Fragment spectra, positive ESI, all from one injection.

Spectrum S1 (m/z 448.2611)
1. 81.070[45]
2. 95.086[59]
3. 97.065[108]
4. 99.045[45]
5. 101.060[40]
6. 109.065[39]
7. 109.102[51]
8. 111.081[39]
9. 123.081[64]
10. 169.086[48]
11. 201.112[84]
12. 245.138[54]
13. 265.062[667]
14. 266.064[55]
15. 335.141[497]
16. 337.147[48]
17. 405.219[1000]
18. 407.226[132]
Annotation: Candidate ion formulas, none certain: C25H39NO4P+ (score 0.75, explains 84%). The first would be C25H38NO4P as [M+H]+. If C25H39NO4P+: peaks explained: 405.219 C23H34O4P+, 335.141 C18H24O4P+, 265.062 C13H14O4P+, 123.081 C8H11O+, 109.102 C8H13+, 97.065 C6H9O+, 95.086 C7H11+, 81.070 C6H9+. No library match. tR 671 s.

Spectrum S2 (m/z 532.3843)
1. 81.071[101] C6H9+
2. 83.086[84] C6H11+
3. 85.102[78] C6H13+
4. 89.060[114]
5. 95.086[184] C7H11+
6. 97.065[171] C6H9O+
7. 97.102[86] C7H13+
8. 99.045[84] C5H7O2+
9. 103.040[131] C4H7O3+
10. 105.001[556]
11. 109.102[196] C8H13+
12. 121.102[76] C9H13+
13. 123.080[106] C8H11O+
14. 133.086[80]
15. 155.144[86] C10H19O+
16. 159.065[1000] C7H11O4+
17. 185.154[81] C11H21O2+
18. 381.299[555]
Annotation: Best ion formula, uncertain: C28H54NO8+. tR 682 s.

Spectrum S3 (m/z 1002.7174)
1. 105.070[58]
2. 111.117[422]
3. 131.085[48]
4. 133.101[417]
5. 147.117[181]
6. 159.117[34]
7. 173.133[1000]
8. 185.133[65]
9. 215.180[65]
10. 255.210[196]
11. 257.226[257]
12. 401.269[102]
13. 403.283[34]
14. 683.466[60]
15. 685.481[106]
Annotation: Fragments with one fitting formula: 173.133 C13H17+, 147.117 C11H15+, 133.101 C10H13+, 111.117 C8H15+, 105.070 C8H9+. No confident formula. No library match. tR 702 s.

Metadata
Source: Pseudo-nitzschia australis
Instrument: Q Exactive
Method: Q Exactive, positive mode, top5 DDA
Material: cell extract
Extract: 20% methanol
Dataset: Pseudonitzschia Cell Extracts 191228
